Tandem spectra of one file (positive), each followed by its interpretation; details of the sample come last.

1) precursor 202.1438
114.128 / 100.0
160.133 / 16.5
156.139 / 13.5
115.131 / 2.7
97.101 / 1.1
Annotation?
Likely N-Acetylaminooctanoic acid, CCCCCCC(NC(C)=O)C(=O)O (C10H19NO3, [M+H]+). Class: Carboxylic acids and derivatives. RT = 198 s.
Assigned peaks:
m/z 114.128 C7H16N+ (loss of C3H4O3)
m/z 156.139 C9H18NO+ (loss of CH2O2)
m/z 160.133 C8H18NO2+ (loss of C2H2O)
Structure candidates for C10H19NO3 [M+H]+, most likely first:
N-Acetylaminooctanoic acid, CCCCCCC(NC(C)=O)C(=O)O 0.73
none of these 0.27

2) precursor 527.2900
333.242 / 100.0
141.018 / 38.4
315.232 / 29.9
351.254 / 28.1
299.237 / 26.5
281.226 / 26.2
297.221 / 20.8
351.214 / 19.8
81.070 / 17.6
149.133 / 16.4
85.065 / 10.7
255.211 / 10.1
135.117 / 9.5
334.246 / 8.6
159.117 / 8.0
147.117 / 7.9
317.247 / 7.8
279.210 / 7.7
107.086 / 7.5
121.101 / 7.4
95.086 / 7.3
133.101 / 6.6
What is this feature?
Small ions: 159.117 C12H15+, 149.133 C11H17+, 147.117 C11H15+, 135.117 C10H15+, 133.101 C10H13+, 121.101 C9H13+, 107.086 C8H11+, 95.086 C7H11+, 85.065 C5H9O+, 81.070 C6H9+. Formula candidates: C25H43N4O6S+, score 0.13. RT = 203 s

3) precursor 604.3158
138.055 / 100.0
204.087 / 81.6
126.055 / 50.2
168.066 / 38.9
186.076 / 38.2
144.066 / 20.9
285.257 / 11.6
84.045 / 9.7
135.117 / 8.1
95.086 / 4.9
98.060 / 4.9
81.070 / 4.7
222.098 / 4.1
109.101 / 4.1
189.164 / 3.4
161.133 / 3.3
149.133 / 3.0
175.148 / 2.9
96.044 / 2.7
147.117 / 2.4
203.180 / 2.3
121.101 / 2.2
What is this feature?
Formula candidates: C29H50NO10S+, score 0.57. Assuming C29H50NO10S+: fragments: 285.257 C21H33+, 222.098 C8H16NO6+, 204.087 C8H14NO5+, 186.076 C8H12NO4+, 168.066 C8H10NO3+, 144.066 C6H10NO3+, 138.055 C7H8NO2+, 135.117 C10H15+, 126.055 C6H8NO2+, 109.101 C8H13+, 98.060 C5H8NO+, 95.086 C7H11+, 84.045 C4H6NO+, 81.070 C6H9+. RT = 197 s

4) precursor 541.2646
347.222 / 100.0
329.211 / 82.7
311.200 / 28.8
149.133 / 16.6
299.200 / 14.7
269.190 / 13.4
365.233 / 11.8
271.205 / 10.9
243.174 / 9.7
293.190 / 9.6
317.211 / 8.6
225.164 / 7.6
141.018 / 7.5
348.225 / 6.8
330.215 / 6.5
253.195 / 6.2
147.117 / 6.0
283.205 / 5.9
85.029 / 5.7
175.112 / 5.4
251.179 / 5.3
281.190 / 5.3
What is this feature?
Tentatively CC12CCC(OC3OC(C(=O)O)C(O)C(O)C3O)CC1CCC1C2C(=O)CC2(C)C1CCC2(O)C(=O)CO or a related isomer (C27H40O11, [M+H]+). Class: Steroids and steroid derivatives. RT = 195 s.
Assigned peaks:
m/z 85.029 C4H5O2+
m/z 141.018 C6H5O4+
m/z 147.117 C11H15+
m/z 149.133 C11H17+
m/z 175.112 C12H15O+
m/z 225.164 C17H21+
m/z 243.174 C17H23O+
m/z 251.179 C19H23+
m/z 253.195 C19H25+
m/z 269.190 C19H25O+
m/z 271.205 C19H27O+
m/z 281.190 C20H25O+
m/z 283.205 C20H27O+
m/z 293.190 C21H25O+
m/z 299.200 C20H27O2+
m/z 311.200 C21H27O2+
m/z 317.211 C20H29O3+
m/z 329.211 C21H29O3+
m/z 347.222 C21H31O4+
m/z 365.233 C21H33O5+
Structure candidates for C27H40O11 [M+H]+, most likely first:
CC12CCC(OC3OC(C(=O)O)C(O)C(O)C3O)CC1CCC1C2C(=O)CC2(C)C1CCC2(O)C(=O)CO 0.33
CC12CCC(O)CC1CCC1C2C(=O)CC2(C)C1CCC2(O)C(=O)COC1OC(C(=O)O)C(O)C(O)C1O 0.23
none of these 0.44

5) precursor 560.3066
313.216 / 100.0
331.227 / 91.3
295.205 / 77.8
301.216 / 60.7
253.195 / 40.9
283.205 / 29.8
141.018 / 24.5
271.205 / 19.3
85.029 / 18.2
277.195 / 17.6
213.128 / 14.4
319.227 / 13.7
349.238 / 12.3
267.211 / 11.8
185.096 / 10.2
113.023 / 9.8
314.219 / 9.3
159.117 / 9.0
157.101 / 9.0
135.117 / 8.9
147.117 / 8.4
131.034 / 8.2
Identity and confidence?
Likely formula C27H42O11 ([M+NH4]+, ion C27H46NO11+). RT = 191 s.
Assigned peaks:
m/z 85.029 C4H5O2+
m/z 113.023 C5H5O3+
m/z 131.034 C5H7O4+
m/z 135.117 C10H15+
m/z 141.018 C6H5O4+
m/z 147.117 C11H15+
m/z 157.101 C12H13+
m/z 159.117 C12H15+
m/z 185.096 C13H13O+
m/z 213.128 C15H17O+
m/z 253.195 C19H25+
m/z 267.211 C20H27+
m/z 271.205 C19H27O+
m/z 277.195 C21H25+
m/z 283.205 C20H27O+
m/z 295.205 C21H27O+
m/z 301.216 C20H29O2+
m/z 319.227 C20H31O3+
m/z 331.227 C21H31O3+
m/z 349.238 C21H33O4+
Structure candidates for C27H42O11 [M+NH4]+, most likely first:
CC12CCC(OC3OC(C(=O)O)C(O)C(O)C3O)CC1CCC1C2C(O)CC2(C)C1CCC2(O)C(=O)CO 0.12
Cortolone-3-glucuronide, CC12CC(OC3OC(C(=O)O)C(O)C(O)C3O)CCC1CCC1C2C(=O)CC2(C)C1CCC2(O)C(O)CO 0.09
none of these 0.79

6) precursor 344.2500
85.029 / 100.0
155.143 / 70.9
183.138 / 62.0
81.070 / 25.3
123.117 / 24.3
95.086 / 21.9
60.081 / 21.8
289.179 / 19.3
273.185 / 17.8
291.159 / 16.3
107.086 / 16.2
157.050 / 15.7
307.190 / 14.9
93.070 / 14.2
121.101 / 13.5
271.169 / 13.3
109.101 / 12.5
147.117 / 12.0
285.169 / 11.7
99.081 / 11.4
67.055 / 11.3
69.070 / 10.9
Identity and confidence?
Small ions: 123.117 C9H15+, 121.101 C9H13+, 109.101 C8H13+, 107.086 C8H11+, 95.086 C7H11+, 93.070 C7H9+, 85.029 C4H5O2+, 81.070 C6H9+, 69.070 C5H9+, 67.055 C5H7+, 60.081 C3H10N+. RT = 197 s

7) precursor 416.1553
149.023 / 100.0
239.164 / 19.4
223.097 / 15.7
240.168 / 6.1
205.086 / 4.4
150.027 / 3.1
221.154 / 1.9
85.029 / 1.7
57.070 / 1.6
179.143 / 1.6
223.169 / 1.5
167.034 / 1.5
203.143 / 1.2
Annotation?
Tentatively CCCCOC(=O)c1ccccc1C(=O)OC1OC(C(=O)O)C(O)C(O)C1O or a related isomer (C18H22O10, [M+NH4]+). Class: Organooxygen compounds. RT = 197 s.
Assigned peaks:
m/z 149.023 C8H5O3+
m/z 205.086 C12H13O3+
m/z 223.097 C12H15O4+
m/z 239.164 C14H23O3+
Structure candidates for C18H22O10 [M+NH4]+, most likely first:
CCCCOC(=O)c1ccccc1C(=O)OC1OC(C(=O)O)C(O)C(O)C1O 0.68
none of these 0.32

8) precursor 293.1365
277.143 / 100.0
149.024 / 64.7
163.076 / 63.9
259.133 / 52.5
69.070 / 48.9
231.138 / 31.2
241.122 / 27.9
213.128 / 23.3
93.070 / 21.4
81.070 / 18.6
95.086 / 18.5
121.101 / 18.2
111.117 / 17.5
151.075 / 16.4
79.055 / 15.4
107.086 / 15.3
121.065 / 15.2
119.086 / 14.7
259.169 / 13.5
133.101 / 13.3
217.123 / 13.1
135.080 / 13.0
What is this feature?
Best ion formula, uncertain: C16H21O5+. A better scan would help confirm this. RT = 196 s.
Assigned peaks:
m/z 69.070 C5H9+
m/z 79.055 C6H7+
m/z 81.070 C6H9+
m/z 93.070 C7H9+
m/z 95.086 C7H11+
m/z 107.086 C8H11+
m/z 111.117 C8H15+
m/z 119.086 C9H11+
m/z 121.065 C8H9O+
m/z 121.101 C9H13+
m/z 133.101 C10H13+
m/z 135.080 C9H11O+
m/z 149.024 C8H5O3+
m/z 151.075 C9H11O2+
m/z 163.076 C10H11O2+
m/z 213.128 C15H17O+ (loss of CH4O4)
m/z 217.123 C14H17O2+ (loss of C2H4O3)
m/z 231.138 C15H19O2+ (loss of CH2O3)

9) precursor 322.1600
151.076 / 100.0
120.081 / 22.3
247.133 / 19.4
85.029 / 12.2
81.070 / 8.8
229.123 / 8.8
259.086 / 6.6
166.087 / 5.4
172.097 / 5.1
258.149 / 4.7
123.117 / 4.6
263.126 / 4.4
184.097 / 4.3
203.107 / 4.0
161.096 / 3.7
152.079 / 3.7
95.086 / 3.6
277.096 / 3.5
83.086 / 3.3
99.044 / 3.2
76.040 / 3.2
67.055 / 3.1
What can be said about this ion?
Small ions: 120.081 C8H10N+, 85.029 C4H5O2+, 81.070 C6H9+. RT = 191 s

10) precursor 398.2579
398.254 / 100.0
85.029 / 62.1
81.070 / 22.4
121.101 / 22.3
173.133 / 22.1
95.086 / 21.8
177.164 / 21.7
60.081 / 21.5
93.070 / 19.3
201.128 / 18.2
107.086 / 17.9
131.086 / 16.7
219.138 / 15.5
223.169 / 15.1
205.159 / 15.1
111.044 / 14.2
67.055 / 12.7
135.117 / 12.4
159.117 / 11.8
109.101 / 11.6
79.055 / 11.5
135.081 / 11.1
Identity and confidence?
Small ions: 173.133 C13H17+, 159.117 C12H15+, 135.117 C10H15+, 131.086 C10H11+, 121.101 C9H13+, 111.044 C6H7O2+, 109.101 C8H13+, 107.086 C8H11+, 95.086 C7H11+, 93.070 C7H9+, 85.029 C4H5O2+, 81.070 C6H9+, 79.055 C6H7+, 67.055 C5H7+, 60.081 C3H10N+. RT = 202 s

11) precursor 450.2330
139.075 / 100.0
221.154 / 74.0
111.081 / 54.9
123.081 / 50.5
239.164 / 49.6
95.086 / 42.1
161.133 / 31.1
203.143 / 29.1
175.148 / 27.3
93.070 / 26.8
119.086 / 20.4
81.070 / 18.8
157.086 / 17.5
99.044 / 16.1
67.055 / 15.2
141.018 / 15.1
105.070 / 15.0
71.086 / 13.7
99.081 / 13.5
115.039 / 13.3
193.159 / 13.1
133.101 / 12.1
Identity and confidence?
Likely formula C20H32O10 ([M+NH4]+, ion C20H36NO10+). A better scan would help confirm this. RT = 199 s.
Assigned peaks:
m/z 67.055 C5H7+
m/z 71.086 C5H11+
m/z 81.070 C6H9+
m/z 93.070 C7H9+
m/z 95.086 C7H11+
m/z 99.044 C5H7O2+
m/z 99.081 C6H11O+
m/z 105.070 C8H9+
m/z 111.081 C7H11O+
m/z 115.039 C5H7O3+
m/z 119.086 C9H11+
m/z 123.081 C8H11O+
m/z 133.101 C10H13+
m/z 139.075 C8H11O2+
m/z 141.018 C6H5O4+
m/z 157.086 C8H13O3+
m/z 161.133 C12H17+
m/z 175.148 C13H19+
m/z 193.159 C13H21O+
m/z 203.143 C14H19O+
m/z 221.154 C14H21O2+
m/z 239.164 C14H23O3+

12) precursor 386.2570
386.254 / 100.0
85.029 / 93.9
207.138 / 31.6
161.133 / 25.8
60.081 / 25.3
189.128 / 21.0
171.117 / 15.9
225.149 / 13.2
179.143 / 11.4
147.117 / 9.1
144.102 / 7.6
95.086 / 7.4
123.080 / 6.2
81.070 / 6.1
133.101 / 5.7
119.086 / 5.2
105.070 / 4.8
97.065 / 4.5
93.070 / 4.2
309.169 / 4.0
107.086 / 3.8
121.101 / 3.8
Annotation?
Likely formula C20H35NO6 ([M+H]+, ion C20H36NO6+). RT = 203 s.
Assigned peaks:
m/z 60.081 C3H10N+
m/z 81.070 C6H9+
m/z 85.029 C4H5O2+
m/z 93.070 C7H9+
m/z 95.086 C7H11+
m/z 97.065 C6H9O+
m/z 105.070 C8H9+
m/z 107.086 C8H11+
m/z 119.086 C9H11+
m/z 121.101 C9H13+
m/z 123.080 C8H11O+
m/z 133.101 C10H13+
m/z 144.102 C7H14NO2+
m/z 147.117 C11H15+
m/z 161.133 C12H17+
m/z 171.117 C13H15+
m/z 179.143 C12H19O+
m/z 189.128 C13H17O+
m/z 207.138 C13H19O2+
m/z 225.149 C13H21O3+
m/z 309.169 C17H25O5+ (loss of C3H11NO)
m/z 386.254 C20H36NO6+ (precursor)

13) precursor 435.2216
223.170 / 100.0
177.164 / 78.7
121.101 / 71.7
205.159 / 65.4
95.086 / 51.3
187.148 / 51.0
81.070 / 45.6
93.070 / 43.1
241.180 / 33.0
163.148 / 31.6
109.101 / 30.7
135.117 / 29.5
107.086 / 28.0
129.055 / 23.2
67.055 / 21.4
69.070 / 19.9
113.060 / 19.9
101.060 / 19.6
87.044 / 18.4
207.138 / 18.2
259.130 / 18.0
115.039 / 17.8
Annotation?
Best ion formula, uncertain: C20H35O10+. This ion alone may not settle the call. RT = 202 s.
Assigned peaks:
m/z 67.055 C5H7+
m/z 69.070 C5H9+
m/z 81.070 C6H9+
m/z 87.044 C4H7O2+
m/z 93.070 C7H9+
m/z 95.086 C7H11+
m/z 101.060 C5H9O2+
m/z 107.086 C8H11+
m/z 109.101 C8H13+
m/z 113.060 C6H9O2+
m/z 115.039 C5H7O3+
m/z 121.101 C9H13+
m/z 129.055 C6H9O3+
m/z 135.117 C10H15+
m/z 163.148 C12H19+
m/z 177.164 C13H21+
m/z 187.148 C14H19+
m/z 205.159 C14H21O+
m/z 207.138 C13H19O2+
m/z 223.170 C14H23O2+
m/z 241.180 C14H25O3+

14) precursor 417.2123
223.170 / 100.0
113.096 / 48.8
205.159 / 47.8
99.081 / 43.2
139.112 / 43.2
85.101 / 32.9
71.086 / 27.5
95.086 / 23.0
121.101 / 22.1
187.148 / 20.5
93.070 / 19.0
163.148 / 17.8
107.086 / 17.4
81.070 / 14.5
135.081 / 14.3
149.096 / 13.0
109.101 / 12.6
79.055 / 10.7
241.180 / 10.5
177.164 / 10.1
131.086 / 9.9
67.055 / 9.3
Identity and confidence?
Likely formula C20H32O9 ([M+H]+, ion C20H33O9+). RT = 190 s.
Assigned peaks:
m/z 67.055 C5H7+
m/z 71.086 C5H11+
m/z 79.055 C6H7+
m/z 81.070 C6H9+
m/z 85.101 C6H13+
m/z 93.070 C7H9+
m/z 95.086 C7H11+
m/z 99.081 C6H11O+
m/z 107.086 C8H11+
m/z 109.101 C8H13+
m/z 113.096 C7H13O+
m/z 121.101 C9H13+
m/z 131.086 C10H11+
m/z 135.081 C9H11O+
m/z 139.112 C9H15O+
m/z 149.096 C10H13O+
m/z 163.148 C12H19+
m/z 177.164 C13H21+
m/z 187.148 C14H19+
m/z 205.159 C14H21O+
m/z 223.170 C14H23O2+
m/z 241.180 C14H25O3+

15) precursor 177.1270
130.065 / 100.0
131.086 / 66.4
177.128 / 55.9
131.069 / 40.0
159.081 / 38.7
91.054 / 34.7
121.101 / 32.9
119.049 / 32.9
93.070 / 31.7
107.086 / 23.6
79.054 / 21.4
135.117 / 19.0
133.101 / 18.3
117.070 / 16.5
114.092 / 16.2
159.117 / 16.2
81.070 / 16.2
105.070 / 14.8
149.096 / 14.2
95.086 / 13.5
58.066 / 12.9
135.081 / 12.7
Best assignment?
Ion formula C12H17O+; adduct and structure open. Possibly formed in the source. RT = 193 s.
Assigned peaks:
m/z 79.054 C6H7+ (loss of C6H10O)
m/z 81.070 C6H9+ (loss of C6H8O)
m/z 91.054 C7H7+ (loss of C5H10O)
m/z 93.070 C7H9+ (loss of C5H8O)
m/z 95.086 C7H11+ (loss of C5H6O)
m/z 105.070 C8H9+ (loss of C4H8O)
m/z 107.086 C8H11+ (loss of C4H6O)
m/z 117.070 C9H9+ (loss of C3H8O)
m/z 119.049 C8H7O+ (loss of C4H10)
m/z 121.101 C9H13+ (loss of C3H4O)
m/z 131.086 C10H11+ (loss of C2H6O)
m/z 133.101 C10H13+ (loss of C2H4O)
m/z 135.081 C9H11O+ (loss of C3H6)
m/z 135.117 C10H15+ (loss of C2H2O)
m/z 149.096 C10H13O+ (loss of C2H4)
m/z 159.117 C12H15+ (loss of H2O)
m/z 177.128 C12H17O+ (precursor)

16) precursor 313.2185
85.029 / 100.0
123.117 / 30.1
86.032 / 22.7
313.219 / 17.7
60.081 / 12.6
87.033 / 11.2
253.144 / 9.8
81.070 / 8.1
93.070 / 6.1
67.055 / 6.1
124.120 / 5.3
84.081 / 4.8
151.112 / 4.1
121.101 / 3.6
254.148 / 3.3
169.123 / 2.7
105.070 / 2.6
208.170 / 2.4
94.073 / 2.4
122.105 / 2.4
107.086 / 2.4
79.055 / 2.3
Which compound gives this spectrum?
Small ions: 123.117 C9H15+, 93.070 C7H9+, 85.029 C4H5O2+, 81.070 C6H9+, 67.055 C5H7+, 60.081 C3H10N+. RT = 189 s

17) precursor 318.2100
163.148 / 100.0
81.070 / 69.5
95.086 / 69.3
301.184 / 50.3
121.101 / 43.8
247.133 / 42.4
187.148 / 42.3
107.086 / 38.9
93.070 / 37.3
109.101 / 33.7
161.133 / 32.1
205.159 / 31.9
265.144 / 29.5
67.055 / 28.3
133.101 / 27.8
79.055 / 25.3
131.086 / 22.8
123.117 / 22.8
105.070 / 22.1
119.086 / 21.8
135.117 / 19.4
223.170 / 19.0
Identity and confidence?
Likely formula C16H28O3S ([M+NH4]+, ion C16H32NO3S+). RT = 196 s.
Assigned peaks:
m/z 67.055 C5H7+
m/z 79.055 C6H7+
m/z 81.070 C6H9+
m/z 93.070 C7H9+
m/z 95.086 C7H11+
m/z 105.070 C8H9+
m/z 107.086 C8H11+
m/z 109.101 C8H13+
m/z 119.086 C9H11+
m/z 121.101 C9H13+
m/z 123.117 C9H15+
m/z 131.086 C10H11+
m/z 133.101 C10H13+
m/z 135.117 C10H15+
m/z 161.133 C12H17+
m/z 163.148 C12H19+
m/z 187.148 C14H19+
m/z 205.159 C14H21O+
m/z 223.170 C14H23O2+ (loss of C2H9NOS)
m/z 301.184 C16H29O3S+ (loss of NH3)

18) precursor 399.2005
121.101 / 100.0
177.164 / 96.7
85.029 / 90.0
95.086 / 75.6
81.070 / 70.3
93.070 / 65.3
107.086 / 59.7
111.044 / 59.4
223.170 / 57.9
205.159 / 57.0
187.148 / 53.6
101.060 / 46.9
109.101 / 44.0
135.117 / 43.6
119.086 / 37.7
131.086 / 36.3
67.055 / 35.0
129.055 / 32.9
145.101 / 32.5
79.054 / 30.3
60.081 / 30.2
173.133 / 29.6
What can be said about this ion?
Best ion formula, uncertain: C20H31O8+. A better scan would help confirm this. RT = 202 s.
Assigned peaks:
m/z 67.055 C5H7+
m/z 79.054 C6H7+
m/z 81.070 C6H9+
m/z 85.029 C4H5O2+
m/z 93.070 C7H9+
m/z 95.086 C7H11+
m/z 101.060 C5H9O2+
m/z 107.086 C8H11+
m/z 109.101 C8H13+
m/z 111.044 C6H7O2+
m/z 119.086 C9H11+
m/z 121.101 C9H13+
m/z 129.055 C6H9O3+
m/z 131.086 C10H11+
m/z 135.117 C10H15+
m/z 145.101 C11H13+
m/z 173.133 C13H17+
m/z 177.164 C13H21+
m/z 187.148 C14H19+
m/z 205.159 C14H21O+
m/z 223.170 C14H23O2+

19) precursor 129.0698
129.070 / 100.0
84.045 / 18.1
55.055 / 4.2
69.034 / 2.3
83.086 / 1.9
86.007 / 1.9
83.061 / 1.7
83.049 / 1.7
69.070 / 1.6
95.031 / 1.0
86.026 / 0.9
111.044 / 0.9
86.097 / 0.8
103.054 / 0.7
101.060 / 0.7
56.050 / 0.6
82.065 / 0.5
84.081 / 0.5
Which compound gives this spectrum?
Best ion formula, uncertain: C10H9+. RT = 193 s

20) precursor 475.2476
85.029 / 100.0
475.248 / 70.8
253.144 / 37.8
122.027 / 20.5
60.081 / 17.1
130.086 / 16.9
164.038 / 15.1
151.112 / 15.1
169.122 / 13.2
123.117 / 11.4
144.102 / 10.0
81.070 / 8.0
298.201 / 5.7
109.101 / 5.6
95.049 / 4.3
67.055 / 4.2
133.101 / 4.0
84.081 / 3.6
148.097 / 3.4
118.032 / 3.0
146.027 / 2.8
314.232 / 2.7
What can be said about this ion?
Likely formula C22H38N2O7S ([M+H]+, ion C22H39N2O7S+). RT = 194 s.
Assigned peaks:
m/z 60.081 C3H10N+
m/z 67.055 C5H7+
m/z 81.070 C6H9+
m/z 85.029 C4H5O2+
m/z 95.049 C6H7O+
m/z 109.101 C8H13+
m/z 122.027 C3H8NO2S+
m/z 123.117 C9H15+
m/z 130.086 C6H12NO2+
m/z 133.101 C10H13+
m/z 144.102 C7H14NO2+
m/z 151.112 C10H15O+
m/z 164.038 C5H10NO3S+
m/z 169.122 C10H17O2+
m/z 253.144 C14H21O4+
m/z 298.201 C16H28NO4+
m/z 475.248 C22H39N2O7S+ (precursor)
Structure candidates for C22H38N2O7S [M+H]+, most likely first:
CCCCCC=CC(CC(=O)OC(CC(=O)[O-])C[N+](C)(C)C)SCC(NC(C)=O)C(=O)O (in silico) 0.15
none of these 0.85

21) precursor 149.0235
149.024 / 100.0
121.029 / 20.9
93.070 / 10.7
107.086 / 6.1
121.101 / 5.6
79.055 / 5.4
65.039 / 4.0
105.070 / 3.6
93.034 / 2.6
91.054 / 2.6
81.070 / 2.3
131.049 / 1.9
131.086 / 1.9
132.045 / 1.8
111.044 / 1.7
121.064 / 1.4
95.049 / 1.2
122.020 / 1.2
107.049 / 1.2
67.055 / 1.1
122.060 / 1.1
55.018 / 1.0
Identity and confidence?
Ion formula C8H5O3+; adduct and structure open. RT = 197 s

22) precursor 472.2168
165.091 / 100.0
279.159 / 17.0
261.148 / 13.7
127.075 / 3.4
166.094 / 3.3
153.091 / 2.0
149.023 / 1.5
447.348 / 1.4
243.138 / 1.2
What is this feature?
Likely alpha-CEHC glucuronide, Cc1c(C)c2c(c(C)c1OC1OC(C(=O)O)C(O)C(O)C1O)CCC(C)(CCC(=O)O)O2 or a close isomer (C22H30O10, [M+NH4]+). Class: Organooxygen compounds. RT = 199 s.
Assigned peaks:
m/z 165.091 C10H13O2+
m/z 261.148 C16H21O3+
m/z 279.159 C16H23O4+
Structure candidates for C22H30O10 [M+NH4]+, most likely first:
alpha-CEHC glucuronide, Cc1c(C)c2c(c(C)c1OC1OC(C(=O)O)C(O)C(O)C1O)CCC(C)(CCC(=O)O)O2 0.36
none of these 0.64

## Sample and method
Organism or sample type: Homo sapiens
Mass spectrometer: Q Exactive
Preparation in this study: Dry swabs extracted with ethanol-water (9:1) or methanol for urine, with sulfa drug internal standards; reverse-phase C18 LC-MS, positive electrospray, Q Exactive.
Run details: clinical group: healthy; extract: methanol; method: C18 positive ESI, Q Exactive; material: urine
Dataset: Amerindians UrbanizationGradient
Keywords: feces, urine, skin, urban
